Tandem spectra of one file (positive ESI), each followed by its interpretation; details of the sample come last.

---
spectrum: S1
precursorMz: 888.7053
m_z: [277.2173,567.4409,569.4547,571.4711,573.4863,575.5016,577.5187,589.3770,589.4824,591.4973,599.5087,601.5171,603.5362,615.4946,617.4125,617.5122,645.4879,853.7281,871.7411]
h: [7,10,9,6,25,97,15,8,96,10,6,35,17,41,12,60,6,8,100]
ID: Composition C57H94NO6+; not identified further. Likely class: Glycerolipids. (p = 0.98). It comes off at 567 s.
Annotated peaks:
- 277.2173 = C18H29O2+
- 567.4409 = C37H59O4+
- 569.4547 = C37H61O4+
- 571.4711 = C37H63O4+
- 573.4863 = C37H65O4+
- 575.5016 = C37H67O4+
- 577.5187 = C37H69O4+
- 589.4824 = C37H65O5+
- 591.4973 = C37H67O5+
- 601.5171 = C39H69O4+
- 615.4946 = C39H67O5+
- 617.5122 = C39H69O5+
- 645.4879 = C43H65O4+

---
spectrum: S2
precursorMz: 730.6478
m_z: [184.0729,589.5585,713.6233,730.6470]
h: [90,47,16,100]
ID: Losses from the precursor: NH3 to 713.6233. Tentative formulas, best first: C43H89NO5P+ (95% of fragment height). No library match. It comes off at 554 s.

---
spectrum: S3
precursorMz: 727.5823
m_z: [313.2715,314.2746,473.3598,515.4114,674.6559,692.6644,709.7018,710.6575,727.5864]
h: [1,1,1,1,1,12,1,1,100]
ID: Composition C44H80NaO6+; not identified further. Another ion of the same compound would help confirm this. It comes off at 546 s.

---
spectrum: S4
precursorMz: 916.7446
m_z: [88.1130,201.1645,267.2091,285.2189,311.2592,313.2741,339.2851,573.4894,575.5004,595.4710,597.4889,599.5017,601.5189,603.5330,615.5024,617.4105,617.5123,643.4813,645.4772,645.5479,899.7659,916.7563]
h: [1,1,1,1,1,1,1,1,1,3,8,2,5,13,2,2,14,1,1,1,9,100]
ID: Ion formula probably C59H98NO6+. It comes off at 585 s.
Annotated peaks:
- 201.1645 = C15H21+
- 267.2091 = C20H27+
- 285.2189 = C20H29O+
- 311.2592 = C19H35O3+
- 313.2741 = C19H37O3+
- 575.5004 = C37H67O4+
- 595.4710 = C39H63O4+
- 597.4889 = C39H65O4+
- 599.5017 = C39H67O4+
- 601.5189 = C39H69O4+
- 603.5330 = C39H71O4+
- 615.5024 = C42H65NO2+•
- 617.4105 = C39H55NO5+•
- 617.5123 = C39H69O5+

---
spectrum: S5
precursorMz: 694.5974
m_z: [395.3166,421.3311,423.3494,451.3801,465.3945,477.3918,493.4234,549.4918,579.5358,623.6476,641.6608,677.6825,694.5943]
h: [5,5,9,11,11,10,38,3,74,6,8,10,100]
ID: Ion formula probably C42H80NO6+. It comes off at 526 s.
Annotated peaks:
- 395.3166 = C24H43O4+
- 421.3311 = C26H45O4+
- 451.3801 = C28H51O4+
- 465.3945 = C29H53O4+
- 477.3918 = C30H53O4+
- 493.4234 = C31H57O4+
- 579.5358 = C37H71O4+
- 694.5943 = precursor

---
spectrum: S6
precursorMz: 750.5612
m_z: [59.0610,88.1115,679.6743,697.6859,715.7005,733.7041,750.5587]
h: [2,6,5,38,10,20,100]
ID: By mass alone: 88.1115 C5H14N+, 59.0610 C2H7N2+. No formula scored well. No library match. It comes off at 529 s.

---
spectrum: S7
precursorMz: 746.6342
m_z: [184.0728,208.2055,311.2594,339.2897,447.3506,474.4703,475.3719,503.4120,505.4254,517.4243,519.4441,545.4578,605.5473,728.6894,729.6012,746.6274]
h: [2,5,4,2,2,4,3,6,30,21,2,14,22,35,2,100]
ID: Ion formula probably C46H84NO6+. This scan alone may not settle the call. (p = 0.60). It comes off at 541 s.
Annotated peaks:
- 208.2055 = C14H26N+
- 339.2897 = C21H39O3+
- 503.4120 = C32H55O4+
- 505.4254 = C32H57O4+
- 517.4243 = C33H57O4+
- 545.4578 = C35H61O4+
- 605.5473 = C39H73O4+
- 729.6012 = C46H81O6+
- 746.6274 = precursor

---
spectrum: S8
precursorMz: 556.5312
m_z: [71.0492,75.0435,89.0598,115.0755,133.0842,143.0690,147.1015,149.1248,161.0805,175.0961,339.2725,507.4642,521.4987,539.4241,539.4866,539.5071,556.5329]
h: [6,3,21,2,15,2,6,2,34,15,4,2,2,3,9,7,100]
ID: Ion formula probably C34H70NO4+. (p = 0.60). It comes off at 543 s.
Annotated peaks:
- 71.0492 = C4H7O+
- 75.0435 = C3H7O2+
- 115.0755 = C6H11O2+
- 143.0690 = C7H11O3+
- 147.1015 = C7H15O3+
- 161.0805 = C7H13O4+
- 175.0961 = C8H15O4+
- 556.5329 = precursor

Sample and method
Source: Aedes albopictus
Material: eggs
Time: 11 days post-oviposition
Method: QTOF positive mode
Treatment: long day photoperiod (16h light:8h dark), non-diapause
Project: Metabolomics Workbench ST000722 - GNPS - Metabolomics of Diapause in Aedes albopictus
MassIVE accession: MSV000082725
